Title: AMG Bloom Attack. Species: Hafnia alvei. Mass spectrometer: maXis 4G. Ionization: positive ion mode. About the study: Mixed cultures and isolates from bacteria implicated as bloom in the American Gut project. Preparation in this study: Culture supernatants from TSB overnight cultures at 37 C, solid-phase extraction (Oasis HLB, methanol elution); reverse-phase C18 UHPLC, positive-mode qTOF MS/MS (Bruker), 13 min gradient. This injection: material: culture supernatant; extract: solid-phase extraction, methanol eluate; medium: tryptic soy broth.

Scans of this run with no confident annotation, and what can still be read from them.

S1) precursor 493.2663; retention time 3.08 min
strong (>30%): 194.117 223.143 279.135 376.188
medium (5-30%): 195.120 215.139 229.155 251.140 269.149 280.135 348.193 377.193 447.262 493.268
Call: C24H37N4O7+; most likely C24H36N4O7 as [M+H]+. No structure assigned. Confidence 0.87.
Assigned peaks: m/z 194.117 C11H16NO2+; m/z 215.139 C10H19N2O3+; m/z 223.143 C12H19N2O2+; m/z 269.149 C13H21N2O4+; m/z 279.135 C14H19N2O4+; m/z 280.135 C11H22NO7+; m/z 447.262 C23H35N4O5+ loss of CH2O2; m/z 493.268 C24H37N4O7+ precursor

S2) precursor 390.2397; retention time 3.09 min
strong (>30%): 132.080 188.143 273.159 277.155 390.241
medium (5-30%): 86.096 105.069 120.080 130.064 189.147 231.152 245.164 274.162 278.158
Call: Best ion formula, uncertain: C21H32N3O4+. Confidence 0.78.
Assigned peaks: m/z 86.096 C5H12N+; m/z 105.069 C8H9+; m/z 120.080 C8H10N+; m/z 130.064 C9H8N+; m/z 132.080 C9H10N+; m/z 188.143 C13H18N+; m/z 245.164 C15H21N2O+ loss of C6H11NO3; m/z 273.159 C16H21N2O2+ loss of C5H11NO2; m/z 390.241 C21H32N3O4+ precursor

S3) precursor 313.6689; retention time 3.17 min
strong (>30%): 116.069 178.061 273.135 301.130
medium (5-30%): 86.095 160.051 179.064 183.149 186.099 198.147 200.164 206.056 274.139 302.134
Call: Low-mass fragments fit 86.095 C5H12N+. Commonly read as 86.095 (leucine or isoleucine immonium), though other structures fit. No confident formula. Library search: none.

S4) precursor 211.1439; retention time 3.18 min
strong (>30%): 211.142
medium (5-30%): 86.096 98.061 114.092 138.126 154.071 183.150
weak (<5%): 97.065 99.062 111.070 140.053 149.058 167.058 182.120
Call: [M+H]+ of C11H18N2O2; a weak lead is Cyclo(proline-leucine), CC(C)CC1NC(=O)C2CCCN2C1=O or something close to it. Confidence 0.57.
Structure candidates for C11H18N2O2 [M+H]+, most likely first: Cyclo(proline-leucine), CC(C)CC1NC(=O)C2CCCN2C1=O 0.57; CCCCC1NC(=O)C2CCCN2C1=O 0.04; something else 0.39
Assigned peaks: m/z 86.096 C5H12N+ loss of C6H7NO2; m/z 97.065 C6H9O+ loss of C5H10N2O; m/z 98.061 C5H8NO+ loss of C6H11NO; m/z 114.092 C6H12NO+ loss of C5H7NO; m/z 138.126 C9H16N+ loss of C2H3NO2; m/z 183.150 C10H19N2O+ loss of CO; m/z 211.142 C11H19N2O2+ precursor

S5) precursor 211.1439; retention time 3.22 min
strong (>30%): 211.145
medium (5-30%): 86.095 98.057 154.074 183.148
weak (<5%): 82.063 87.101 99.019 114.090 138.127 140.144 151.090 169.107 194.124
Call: [M+H]+ of C11H18N2O2; a weak lead is Cyclo(proline-leucine), CC(C)CC1NC(=O)C2CCCN2C1=O or something close to it. Likely class: Carboxylic acids and derivatives. Confidence 0.61.
Structure candidates for C11H18N2O2 [M+H]+, most likely first: Cyclo(proline-leucine), CC(C)CC1NC(=O)C2CCCN2C1=O 0.61; something else 0.39
Assigned peaks: m/z 82.063 C5H8N+ loss of C6H11NO2; m/z 86.095 C5H12N+ loss of C6H7NO2; m/z 99.019 C3H3N2O2+ loss of C8H16; m/z 114.090 C6H12NO+ loss of C5H7NO; m/z 138.127 C9H16N+ loss of C2H3NO2; m/z 140.144 C9H18N+ loss of C2HNO2; m/z 183.148 C10H19N2O+ loss of CO; m/z 211.145 C11H19N2O2+ precursor

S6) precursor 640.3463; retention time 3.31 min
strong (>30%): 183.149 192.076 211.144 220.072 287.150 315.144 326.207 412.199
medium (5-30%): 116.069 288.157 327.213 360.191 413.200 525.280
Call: C32H46N7O7+; most likely C32H45N7O7 as [M+H]+. No structure assigned. Likely class: Carboxylic acids and derivatives. Confidence 0.80.
Assigned peaks: m/z 183.149 C10H19N2O+; m/z 192.076 C9H10N3O2+; m/z 211.144 C11H19N2O2+; m/z 220.072 C10H10N3O3+; m/z 412.199 C21H26N5O4+

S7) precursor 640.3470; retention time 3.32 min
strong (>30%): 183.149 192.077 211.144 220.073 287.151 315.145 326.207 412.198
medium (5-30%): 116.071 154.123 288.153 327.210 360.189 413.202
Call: C32H46N7O7+; most likely C32H45N7O7 as [M+H]+. No structure assigned. Likely class: Carboxylic acids and derivatives. Confidence 0.79.
Assigned peaks: m/z 116.071 C5H10NO2+; m/z 154.123 C9H16NO+; m/z 183.149 C10H19N2O+; m/z 192.077 C9H10N3O2+; m/z 211.144 C11H19N2O2+; m/z 220.073 C15H10NO+; m/z 412.198 C21H26N5O4+

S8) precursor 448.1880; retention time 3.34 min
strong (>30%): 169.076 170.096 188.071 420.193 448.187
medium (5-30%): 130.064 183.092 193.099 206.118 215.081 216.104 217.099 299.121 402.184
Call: C25H26N3O5+; most likely C25H25N3O5 as [M+H]+. No structure assigned. Confidence 0.78.
Structure candidates for C25H25N3O5 [M+H]+, most likely first: O=C1OC(Cc2ccccc2)C(=O)N2CC(O)CC2C(=O)NC1Cc1c[nH]c2ccccc12 (in silico) 0.10; something else 0.90
Assigned peaks: m/z 130.064 C9H8N+; m/z 169.076 C11H9N2+; m/z 170.096 C12H12N+; m/z 183.092 C12H11N2+; m/z 188.071 C11H10NO2+; m/z 193.099 C15H13+; m/z 206.118 C12H16NO2+; m/z 215.081 C12H11N2O2+; m/z 217.099 C17H13+; m/z 420.193 C24H26N3O4+ loss of CO; m/z 448.187 C25H26N3O5+ precursor
